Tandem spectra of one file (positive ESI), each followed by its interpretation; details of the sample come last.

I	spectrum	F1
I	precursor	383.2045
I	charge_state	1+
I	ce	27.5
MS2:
(61.9014 1)
(85.1017 1) [C6H13+]
(97.0070 3)
(123.0420 2) [C5H8NaO2+]
(137.0574 1) [C6H10NaO2+]
(232.7408 1)
(243.1399 1)
(247.0557 1)
(267.1206 4) [C12H20NaO5+]
(281.1370 4) [C13H22NaO5+]
(323.1826 1)
(327.1419 10) [C14H24NaO7+ (C4H8 lost)]
(366.1578 1)
(383.2046 100) [precursor]
-> [M+Na]+ of C18H32O7, probably Tributyl citrate, CCCCOC(=O)CC(O)(CC(=O)OCCCC)C(=O)OCCCC. Likely class: Carboxylic acids and derivatives. Retention time: 32.6 min.
Chance of each structure for C18H32O7 [M+Na]+: 83% Tributyl citrate, CCCCOC(=O)CC(O)(CC(=O)OCCCC)C(=O)OCCCC; 5% tris(2-methylpropyl) 2-hydroxypropane-1,2,3-tricarboxylate, CC(C)COC(=O)CC(O)(CC(=O)OCC(C)C)C(=O)OCC(C)C; 12% something else

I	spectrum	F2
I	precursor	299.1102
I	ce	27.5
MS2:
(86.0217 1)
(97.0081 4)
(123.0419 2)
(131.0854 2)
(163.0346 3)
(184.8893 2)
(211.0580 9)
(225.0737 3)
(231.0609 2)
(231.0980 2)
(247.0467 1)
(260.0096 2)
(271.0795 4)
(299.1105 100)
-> Tentatively Triethyl citrate, CCOC(=O)CC(O)(CC(=O)OCC)C(=O)OCC or a related isomer (C12H20O7, [M+Na]+). Retention time: 32.6 min.

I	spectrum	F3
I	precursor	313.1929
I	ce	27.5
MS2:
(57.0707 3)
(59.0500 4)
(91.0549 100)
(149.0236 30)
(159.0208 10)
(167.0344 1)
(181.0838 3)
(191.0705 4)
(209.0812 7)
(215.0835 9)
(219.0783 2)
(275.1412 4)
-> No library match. Candidate ion formulas, none certain: C17H30O3P+ (60% of fragment height). Small ions: 91.0549 C7H7+. The spectrum may be mixed. Retention time: 32.6 min.

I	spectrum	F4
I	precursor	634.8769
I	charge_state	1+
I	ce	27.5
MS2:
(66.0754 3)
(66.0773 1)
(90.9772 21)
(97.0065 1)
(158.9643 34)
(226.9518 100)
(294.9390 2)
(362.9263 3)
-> Reads as inorganic or metal-containing ion. Retention time: 32.6 min.

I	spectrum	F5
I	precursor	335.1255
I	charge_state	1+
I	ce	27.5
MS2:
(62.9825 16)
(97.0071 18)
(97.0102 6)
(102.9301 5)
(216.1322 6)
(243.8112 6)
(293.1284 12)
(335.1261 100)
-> The ion is C19H20NaO4+. This ion alone may not settle the call. Retention time: 32.7 min.

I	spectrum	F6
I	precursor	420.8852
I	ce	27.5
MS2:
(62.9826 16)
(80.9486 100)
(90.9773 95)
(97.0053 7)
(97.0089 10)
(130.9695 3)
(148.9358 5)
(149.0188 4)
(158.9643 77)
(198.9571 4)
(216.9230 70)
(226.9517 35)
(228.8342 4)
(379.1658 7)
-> Reads as inorganic or metal-containing ion. Retention time: 32.6 min.

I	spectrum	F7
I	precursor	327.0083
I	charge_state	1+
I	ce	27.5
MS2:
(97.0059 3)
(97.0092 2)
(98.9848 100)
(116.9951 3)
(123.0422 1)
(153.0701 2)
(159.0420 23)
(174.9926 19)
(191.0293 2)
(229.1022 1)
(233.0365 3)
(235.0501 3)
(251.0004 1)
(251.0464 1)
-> Ion formula probably C9H19Cl3O4P+. Retention time: 32.7 min.

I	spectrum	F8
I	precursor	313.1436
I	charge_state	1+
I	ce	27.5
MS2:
(57.0707 3)
(59.0500 4)
(66.0417 2)
(91.0549 100) [C7H7+]
(149.0236 31) [C8H5O3+]
(159.0208 9)
(167.0341 1)
(181.0838 1)
(191.0705 5) [C11H11O3+]
(209.0812 5) [C11H13O4+]
(215.0835 8)
(219.0784 2)
(275.1411 3)
-> Likely Benzyl butyl phthalate, CCCCOC(=O)c1ccccc1C(=O)OCc1ccccc1 or a close isomer (C19H20O4, [M+H]+). Likely class: Benzene and substituted derivatives. Retention time: 32.6 min.
Chance of each structure for C19H20O4 [M+H]+: 83% Benzyl butyl phthalate, CCCCOC(=O)c1ccccc1C(=O)OCc1ccccc1; 17% something else

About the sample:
Source: Homo sapiens
MS platform: Thermo Q Exactive Orbitrap
Preparation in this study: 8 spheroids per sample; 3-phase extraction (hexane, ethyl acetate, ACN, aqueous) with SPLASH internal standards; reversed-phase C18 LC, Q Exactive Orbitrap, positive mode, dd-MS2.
Run details: method: ACN phase; reversed phase C18; positive mode; strain: TERT-hWA; treatment: adipogenic differentiation cocktail; extract: ACN phase; material: Adipocyte spheroids; time: day 6
Title: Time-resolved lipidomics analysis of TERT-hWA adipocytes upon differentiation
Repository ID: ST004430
